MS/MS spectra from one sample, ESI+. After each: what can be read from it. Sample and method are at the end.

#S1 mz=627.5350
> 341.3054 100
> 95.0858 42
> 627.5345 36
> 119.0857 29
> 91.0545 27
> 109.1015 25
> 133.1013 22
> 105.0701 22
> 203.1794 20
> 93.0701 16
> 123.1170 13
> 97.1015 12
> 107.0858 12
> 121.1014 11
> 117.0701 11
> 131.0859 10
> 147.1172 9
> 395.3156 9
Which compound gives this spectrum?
Tentative composition C41H71O4+. RT = 47.3 min.
Peaks:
- 627.5345 C41H71O4+ precursor
- 395.3156 C24H43O4+
- 341.3054 C21H41O3+
- 203.1794 C15H23+
- 147.1172 C11H15+
- 133.1013 C10H13+
- 131.0859 C10H11+
- 123.1170 C9H15+
- 121.1014 C9H13+
- 119.0857 C9H11+
- 117.0701 C9H9+
- 109.1015 C8H13+
- 107.0858 C8H11+
- 105.0701 C8H9+
- 97.1015 C7H13+
- 95.0858 C7H11+
- 93.0701 C7H9+
- 91.0545 C7H7+

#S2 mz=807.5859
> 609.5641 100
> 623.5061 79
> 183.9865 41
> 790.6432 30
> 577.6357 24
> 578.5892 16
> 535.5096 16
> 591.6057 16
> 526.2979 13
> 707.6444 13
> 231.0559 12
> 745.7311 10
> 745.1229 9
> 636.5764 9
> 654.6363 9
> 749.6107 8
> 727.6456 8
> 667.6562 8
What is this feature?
Probably PC 34:2;O2, C42H80NO10P, as [M+NH4]+. This scan alone may not settle the call. RT = 47.3 min.
Peaks:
- 623.5061 C41H67O4+
- 578.5892 C38H76NO2+
- 535.5096 C35H67O3+

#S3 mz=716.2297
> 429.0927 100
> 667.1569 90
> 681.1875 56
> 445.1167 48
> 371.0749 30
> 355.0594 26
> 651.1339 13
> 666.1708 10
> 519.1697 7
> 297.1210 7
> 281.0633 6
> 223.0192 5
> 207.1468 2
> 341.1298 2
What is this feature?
Likely siloxane background ion. This scan alone may not settle the call. RT = 47.4 min

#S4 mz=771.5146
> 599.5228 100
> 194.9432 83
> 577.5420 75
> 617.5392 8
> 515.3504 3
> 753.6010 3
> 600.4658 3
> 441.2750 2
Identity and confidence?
Tentative composition C40H77NaO10P+. Another ion of the same compound would help confirm this. RT = 47.5 min

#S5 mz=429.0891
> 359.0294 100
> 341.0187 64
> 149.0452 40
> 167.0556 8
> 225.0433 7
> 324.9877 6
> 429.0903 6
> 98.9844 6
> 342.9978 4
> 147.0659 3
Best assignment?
Likely siloxane background ion. RT = 47.5 min

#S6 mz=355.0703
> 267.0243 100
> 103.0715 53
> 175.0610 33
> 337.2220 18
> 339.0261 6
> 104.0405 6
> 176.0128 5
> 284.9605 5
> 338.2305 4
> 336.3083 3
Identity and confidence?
Likely siloxane background ion. This scan alone may not settle the call. RT = 47.6 min

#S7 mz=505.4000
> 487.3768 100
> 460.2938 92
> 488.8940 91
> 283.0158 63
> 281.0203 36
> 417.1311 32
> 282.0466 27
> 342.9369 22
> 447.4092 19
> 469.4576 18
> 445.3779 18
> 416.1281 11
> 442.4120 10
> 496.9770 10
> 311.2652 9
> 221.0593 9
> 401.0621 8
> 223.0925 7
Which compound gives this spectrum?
Tentative composition C30H53N2O4+. This scan alone may not settle the call. Much of the strong signal is not assigned to this ion. RT = 47.9 min

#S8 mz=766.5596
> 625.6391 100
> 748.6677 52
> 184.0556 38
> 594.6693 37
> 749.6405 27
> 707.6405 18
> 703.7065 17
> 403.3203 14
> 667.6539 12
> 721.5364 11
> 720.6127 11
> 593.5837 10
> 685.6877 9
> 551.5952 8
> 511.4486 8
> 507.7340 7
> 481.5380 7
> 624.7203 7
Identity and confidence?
Tentative composition C40H81NO10P+. Much of the strong signal is not assigned to this ion. RT = 48.0 min

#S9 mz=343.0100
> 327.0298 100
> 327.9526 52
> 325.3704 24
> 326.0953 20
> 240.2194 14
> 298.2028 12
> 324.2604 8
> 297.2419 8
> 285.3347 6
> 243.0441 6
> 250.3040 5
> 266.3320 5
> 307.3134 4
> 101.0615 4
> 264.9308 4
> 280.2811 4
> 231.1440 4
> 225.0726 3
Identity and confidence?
Likely inorganic or metal-containing ion. This scan alone may not settle the call. RT = 48.0 min

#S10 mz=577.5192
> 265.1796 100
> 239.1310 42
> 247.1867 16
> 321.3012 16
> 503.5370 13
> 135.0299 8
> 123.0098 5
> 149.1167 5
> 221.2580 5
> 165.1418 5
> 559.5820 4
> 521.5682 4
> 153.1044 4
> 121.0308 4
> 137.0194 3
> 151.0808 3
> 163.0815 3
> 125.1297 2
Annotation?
C37H69O4+; most likely C37H70O5 as [M+H-H2O]+. No structure assigned. This scan alone may not settle the call. RT = 48.1 min.
Peaks:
- 265.1796 C16H25O3+
- 149.1167 C7H17O3+

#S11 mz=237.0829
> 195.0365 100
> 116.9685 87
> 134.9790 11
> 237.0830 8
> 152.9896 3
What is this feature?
Reads as calcium adduct ion (CaC8H21O3S+). RT = 48.2 min

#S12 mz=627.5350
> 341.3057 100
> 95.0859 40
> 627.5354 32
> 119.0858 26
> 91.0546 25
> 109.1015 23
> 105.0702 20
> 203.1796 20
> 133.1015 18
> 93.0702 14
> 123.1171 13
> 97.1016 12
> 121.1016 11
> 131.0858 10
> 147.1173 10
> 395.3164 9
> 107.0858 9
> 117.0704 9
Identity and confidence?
Tentative composition C41H71O4+. RT = 48.3 min.
Peaks:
- 627.5354 C41H71O4+ precursor
- 395.3164 C24H43O4+
- 341.3057 C21H41O3+
- 203.1796 C15H23+
- 147.1173 C11H15+
- 133.1015 C10H13+
- 131.0858 C10H11+
- 123.1171 C9H15+
- 121.1016 C9H13+
- 119.0858 C9H11+
- 117.0704 C9H9+
- 109.1015 C8H13+
- 107.0858 C8H11+
- 105.0702 C8H9+
- 97.1016 C7H13+
- 95.0859 C7H11+
- 93.0702 C7H9+
- 91.0546 C7H7+

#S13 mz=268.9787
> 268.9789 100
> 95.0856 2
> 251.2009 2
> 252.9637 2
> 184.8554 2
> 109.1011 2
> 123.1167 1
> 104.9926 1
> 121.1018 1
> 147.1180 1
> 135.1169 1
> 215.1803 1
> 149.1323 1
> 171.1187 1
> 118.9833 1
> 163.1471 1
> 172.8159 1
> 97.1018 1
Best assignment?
No formula scored well. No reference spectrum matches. RT = 48.4 min

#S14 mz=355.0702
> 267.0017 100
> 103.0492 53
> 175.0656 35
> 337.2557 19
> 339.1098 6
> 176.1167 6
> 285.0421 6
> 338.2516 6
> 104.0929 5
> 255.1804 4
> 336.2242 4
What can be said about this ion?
Likely siloxane background ion. This scan alone may not settle the call. RT = 48.6 min

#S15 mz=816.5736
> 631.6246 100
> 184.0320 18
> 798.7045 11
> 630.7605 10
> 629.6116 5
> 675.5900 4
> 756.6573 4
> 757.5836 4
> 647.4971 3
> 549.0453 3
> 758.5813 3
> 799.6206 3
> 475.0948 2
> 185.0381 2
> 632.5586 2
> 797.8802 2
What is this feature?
Tentatively the lipid PS 38:2 (C44H82NO10P, [M+H]+). This scan alone may not settle the call. RT = 48.7 min

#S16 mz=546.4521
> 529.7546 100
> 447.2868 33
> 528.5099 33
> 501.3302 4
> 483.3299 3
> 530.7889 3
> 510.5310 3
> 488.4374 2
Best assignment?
Tentative composition C34H60NO4+. This scan alone may not settle the call. Much of the strong signal is not assigned to this ion. RT = 48.7 min

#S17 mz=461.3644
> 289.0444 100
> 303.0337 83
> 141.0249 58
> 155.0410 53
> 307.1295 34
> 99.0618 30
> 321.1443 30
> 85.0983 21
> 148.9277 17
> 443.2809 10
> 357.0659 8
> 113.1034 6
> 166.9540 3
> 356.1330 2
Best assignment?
Tentative composition C29H49O4+. This scan alone may not settle the call. Much of the strong signal is not assigned to this ion. RT = 49.0 min

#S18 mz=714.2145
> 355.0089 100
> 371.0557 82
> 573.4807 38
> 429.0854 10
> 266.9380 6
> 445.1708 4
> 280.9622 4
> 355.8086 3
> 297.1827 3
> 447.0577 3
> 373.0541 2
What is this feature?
Likely siloxane background ion. This scan alone may not settle the call. RT = 49.3 min

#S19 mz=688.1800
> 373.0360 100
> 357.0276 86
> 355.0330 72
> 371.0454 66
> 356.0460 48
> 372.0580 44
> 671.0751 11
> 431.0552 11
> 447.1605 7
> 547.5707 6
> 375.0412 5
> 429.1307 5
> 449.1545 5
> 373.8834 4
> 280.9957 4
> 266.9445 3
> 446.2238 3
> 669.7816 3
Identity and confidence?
Likely siloxane background ion. This scan alone may not settle the call. RT = 49.3 min

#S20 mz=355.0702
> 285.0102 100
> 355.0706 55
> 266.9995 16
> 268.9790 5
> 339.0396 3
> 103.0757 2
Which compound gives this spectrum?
Likely siloxane background ion. RT = 49.8 min

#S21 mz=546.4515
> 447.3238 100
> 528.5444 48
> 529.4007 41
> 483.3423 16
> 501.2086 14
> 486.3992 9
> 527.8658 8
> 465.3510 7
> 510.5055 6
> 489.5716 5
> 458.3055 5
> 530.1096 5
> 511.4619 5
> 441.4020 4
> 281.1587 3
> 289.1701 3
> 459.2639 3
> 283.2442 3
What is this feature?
Ion formula C34H60NO4+; adduct and structure open. This scan alone may not settle the call. Much of the strong signal is not assigned to this ion. RT = 50.0 min

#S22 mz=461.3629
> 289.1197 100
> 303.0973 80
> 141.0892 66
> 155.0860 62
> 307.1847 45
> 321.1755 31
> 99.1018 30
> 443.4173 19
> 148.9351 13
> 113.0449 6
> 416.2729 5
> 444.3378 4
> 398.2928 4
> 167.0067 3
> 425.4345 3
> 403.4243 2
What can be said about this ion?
Tentative composition C29H49O4+. This scan alone may not settle the call. Much of the strong signal is not assigned to this ion. RT = 50.0 min

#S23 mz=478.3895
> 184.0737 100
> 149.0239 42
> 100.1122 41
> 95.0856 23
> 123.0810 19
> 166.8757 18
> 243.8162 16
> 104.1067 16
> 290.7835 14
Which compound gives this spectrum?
Small ions: 123.0810 C8H11O+, 104.1067 C5H14NO+, 100.1122 C6H14N+, 95.0856 C7H11+. No formula scored well. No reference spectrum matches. RT = 50.1 min

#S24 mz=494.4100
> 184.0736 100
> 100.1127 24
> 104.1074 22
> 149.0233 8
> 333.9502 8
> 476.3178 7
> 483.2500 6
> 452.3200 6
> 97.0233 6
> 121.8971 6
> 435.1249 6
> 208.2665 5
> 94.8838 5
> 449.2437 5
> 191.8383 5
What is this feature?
Small ions: 104.1074 C5H14NO+, 100.1127 C6H14N+. No formula scored well. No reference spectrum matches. RT = 50.1 min

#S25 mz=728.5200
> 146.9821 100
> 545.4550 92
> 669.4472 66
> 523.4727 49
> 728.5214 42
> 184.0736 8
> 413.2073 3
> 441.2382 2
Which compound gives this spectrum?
C38H76NNaO8P+; most likely C38H76NO8P as [M+Na]+. No structure assigned. Class: Glycerophospholipids. RT = 50.4 min.
Peaks:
- 728.5214 C38H76NNaO8P+ precursor
- 669.4472 C35H67NaO8P+
- 146.9821 C2H5NaO4P+

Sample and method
Sample origin: Mus musculus
Acquired on: LTQ Orbitrap Velos
Study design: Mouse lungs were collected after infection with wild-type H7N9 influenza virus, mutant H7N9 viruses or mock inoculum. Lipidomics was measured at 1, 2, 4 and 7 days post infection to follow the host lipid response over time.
Sample metadata: time: 2 days; method: lipidomics LC-MS/MS positive mode, LTQ Orbitrap Velos; material: lung
Data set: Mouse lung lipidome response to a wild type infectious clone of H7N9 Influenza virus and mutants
Keywords: omics, lipidomics, H7N9
MassIVE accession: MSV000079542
